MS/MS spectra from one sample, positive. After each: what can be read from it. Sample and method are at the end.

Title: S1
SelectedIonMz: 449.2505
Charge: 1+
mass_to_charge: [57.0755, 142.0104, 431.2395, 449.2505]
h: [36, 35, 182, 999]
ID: Ion formula probably C23H38NaO7+. It comes off at 2.7 min.
Fragment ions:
  449.2505 = C23H38NaO7+ precursor
  431.2395 = C23H36NaO6+ (H2O lost)

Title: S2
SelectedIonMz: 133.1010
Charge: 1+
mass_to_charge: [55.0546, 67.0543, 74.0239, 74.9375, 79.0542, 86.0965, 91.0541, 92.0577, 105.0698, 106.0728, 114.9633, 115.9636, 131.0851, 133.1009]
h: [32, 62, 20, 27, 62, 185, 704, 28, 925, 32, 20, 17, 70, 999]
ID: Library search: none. No confident formula. Losses from the precursor: C2H4 to 105.0698, C3H6 to 91.0541. Fragments with one fitting formula: 131.0851 C10H11+, 105.0698 C8H9+, 91.0541 C7H7+, 79.0542 C6H7+, 67.0543 C5H7+. Commonly read as 91.0541 (benzyl or tropylium), though other structures fit. It comes off at 2.8 min.

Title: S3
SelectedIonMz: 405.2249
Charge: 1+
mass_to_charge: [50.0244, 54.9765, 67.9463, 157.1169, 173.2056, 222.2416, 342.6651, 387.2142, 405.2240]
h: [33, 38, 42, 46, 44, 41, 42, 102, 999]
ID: Ion formula probably C21H34NaO6+. A better scan would help confirm this. It comes off at 2.8 min.

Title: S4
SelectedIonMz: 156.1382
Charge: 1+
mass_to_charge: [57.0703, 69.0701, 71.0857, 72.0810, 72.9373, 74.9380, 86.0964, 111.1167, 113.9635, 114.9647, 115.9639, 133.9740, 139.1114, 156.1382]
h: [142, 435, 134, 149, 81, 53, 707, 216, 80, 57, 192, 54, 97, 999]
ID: Tentatively the lipid FA 9:1 amide (C9H17NO, [M+H]+). It comes off at 2.8 min.
Fragment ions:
  156.1382 = C9H18NO+ precursor
  139.1114 = C9H15O+ (NH3 lost)
  111.1167 = C8H15+ (CH3NO lost)
  86.0964 = C5H12N+ (C4H6O lost)
  72.0810 = C4H10N+ (C5H8O lost)
  71.0857 = C5H11+ (C4H7NO lost)
  69.0701 = C5H9+ (C4H9NO lost)
  57.0703 = C4H9+ (C5H9NO lost)

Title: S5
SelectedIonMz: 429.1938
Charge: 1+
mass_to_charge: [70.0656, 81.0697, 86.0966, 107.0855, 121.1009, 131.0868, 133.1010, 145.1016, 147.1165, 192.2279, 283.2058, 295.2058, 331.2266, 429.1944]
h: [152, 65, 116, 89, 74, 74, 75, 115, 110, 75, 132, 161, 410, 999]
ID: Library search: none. No confident formula. Fragments with one fitting formula: 147.1165 C11H15+, 133.1010 C10H13+, 121.1009 C9H13+, 107.0855 C8H11+, 86.0966 C5H12N+, 81.0697 C6H9+, 70.0656 C4H8N+. Commonly read as 86.0966 (leucine or isoleucine immonium), 70.0656 (proline immonium), though other structures fit. It comes off at 2.8 min.

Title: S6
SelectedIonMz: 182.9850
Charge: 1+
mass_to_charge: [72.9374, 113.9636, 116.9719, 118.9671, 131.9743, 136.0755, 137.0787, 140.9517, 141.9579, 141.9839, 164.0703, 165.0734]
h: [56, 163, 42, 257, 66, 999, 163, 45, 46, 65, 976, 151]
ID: Likely inorganic or metal-containing ion. A better scan would help confirm this. It comes off at 2.8 min.

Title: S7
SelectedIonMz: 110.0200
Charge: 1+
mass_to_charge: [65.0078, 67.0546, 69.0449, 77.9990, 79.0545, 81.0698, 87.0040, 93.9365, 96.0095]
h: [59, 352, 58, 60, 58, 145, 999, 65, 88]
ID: Likely magnesium adduct ion: MgC2H4N3O+. A better scan would help confirm this. It comes off at 2.8 min.

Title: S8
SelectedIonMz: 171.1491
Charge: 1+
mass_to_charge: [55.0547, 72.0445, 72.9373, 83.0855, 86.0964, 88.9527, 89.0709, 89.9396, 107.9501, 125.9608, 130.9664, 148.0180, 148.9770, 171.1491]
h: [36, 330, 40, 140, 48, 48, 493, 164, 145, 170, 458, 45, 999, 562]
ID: Ion formula probably C9H19N2O+. Some main peaks are unassigned, so the spectrum may be mixed. It comes off at 2.8 min.

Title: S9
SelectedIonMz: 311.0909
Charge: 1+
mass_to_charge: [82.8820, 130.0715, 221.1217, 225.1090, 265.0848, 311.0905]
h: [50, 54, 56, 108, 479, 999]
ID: Ion C18H15O5+, likely [M+H]+ of C18H14O5; structure open. It comes off at 2.8 min.
Fragment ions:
  311.0905 = C18H15O5+ precursor
  265.0848 = C17H13O3+ (CH2O2 lost)

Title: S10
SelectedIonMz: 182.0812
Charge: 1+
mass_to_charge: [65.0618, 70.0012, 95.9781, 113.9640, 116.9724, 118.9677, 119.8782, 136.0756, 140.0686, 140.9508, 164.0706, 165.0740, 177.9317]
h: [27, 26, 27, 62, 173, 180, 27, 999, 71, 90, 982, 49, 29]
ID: Ion C9H12NO3+, likely [M+H]+ of C9H11NO3; structure open. It comes off at 2.9 min.
Possible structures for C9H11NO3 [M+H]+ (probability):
  Tyrosine, NC(Cc1ccc(O)cc1)C(=O)O (0.13)
  other (0.87)
Fragment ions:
  164.0706 = C9H10NO2+ (H2O lost)
  136.0756 = C8H10NO+ (CH2O2 lost)

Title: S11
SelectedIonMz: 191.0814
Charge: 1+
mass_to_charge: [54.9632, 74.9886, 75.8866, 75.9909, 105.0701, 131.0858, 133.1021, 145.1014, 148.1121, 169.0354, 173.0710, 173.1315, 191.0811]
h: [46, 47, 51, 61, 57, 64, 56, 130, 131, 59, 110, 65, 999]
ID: Composition C10H11N2O2+; not identified further. A better scan would help confirm this. It comes off at 2.9 min.

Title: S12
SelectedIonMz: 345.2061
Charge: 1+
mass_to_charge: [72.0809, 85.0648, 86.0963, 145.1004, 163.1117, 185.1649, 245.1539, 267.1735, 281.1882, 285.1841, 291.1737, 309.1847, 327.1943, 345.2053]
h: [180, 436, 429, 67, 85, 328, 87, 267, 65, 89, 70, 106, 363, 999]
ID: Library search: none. No confident formula. Losses from the precursor: 2 H2O to 309.1847, 3 H2O to 291.1737, C2H4O2 to 285.1841. Fragments with one fitting formula: 163.1117 C11H15O+, 145.1004 C11H13+, 86.0963 C5H12N+, 85.0648 C5H9O+, 72.0809 C4H10N+. Commonly read as 86.0963 (leucine or isoleucine immonium), though other structures fit. It comes off at 2.9 min.

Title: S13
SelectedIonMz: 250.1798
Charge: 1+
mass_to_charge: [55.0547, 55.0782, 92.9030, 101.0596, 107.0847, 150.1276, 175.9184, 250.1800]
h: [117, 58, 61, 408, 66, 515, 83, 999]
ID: Ion C15H24NO2+, likely [M+H]+ of C15H23NO2; structure open. It comes off at 2.9 min.
Fragment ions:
  250.1800 = C15H24NO2+ precursor
  150.1276 = C10H16N+ (C5H8O2 lost)
  107.0847 = C8H11+ (C7H13NO2 lost)
  101.0596 = C5H9O2+ (C10H15N lost)
  55.0547 = C4H7+ (C11H17NO2 lost)

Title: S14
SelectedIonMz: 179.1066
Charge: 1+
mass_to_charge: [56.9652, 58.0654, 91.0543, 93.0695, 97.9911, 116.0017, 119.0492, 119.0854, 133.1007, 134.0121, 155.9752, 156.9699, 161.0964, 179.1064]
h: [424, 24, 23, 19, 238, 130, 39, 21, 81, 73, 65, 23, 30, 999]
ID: Composition C11H15O2+; not identified further. A better scan would help confirm this. It comes off at 2.9 min.

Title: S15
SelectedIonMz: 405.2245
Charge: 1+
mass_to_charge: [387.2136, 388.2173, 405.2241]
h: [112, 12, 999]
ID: Ion C21H34NaO6+, likely [M+Na]+ of C21H34O6; structure open. It comes off at 3.0 min.
Possible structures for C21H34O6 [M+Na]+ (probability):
  Sarcostin, CC(O)C1(O)CCC2(O)C3(O)CC=C4CC(O)CCC4(C)C3CC(O)C12C (0.16)
  CC(O)C1(O)CCC2(O)C3CC=C4CC(O)CCC4(C)C3C(O)C2(O)C1C (0.03)
  other (0.81)
Fragment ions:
  405.2241 = C21H34NaO6+ precursor
  387.2136 = C21H32NaO5+ (H2O lost)

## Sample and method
Species: Rattus
Instrument: Q Exactive
Preparation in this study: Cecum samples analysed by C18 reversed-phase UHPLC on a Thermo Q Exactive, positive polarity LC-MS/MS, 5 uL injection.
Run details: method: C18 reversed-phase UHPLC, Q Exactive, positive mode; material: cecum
Data set: SEED - Rat Cecum
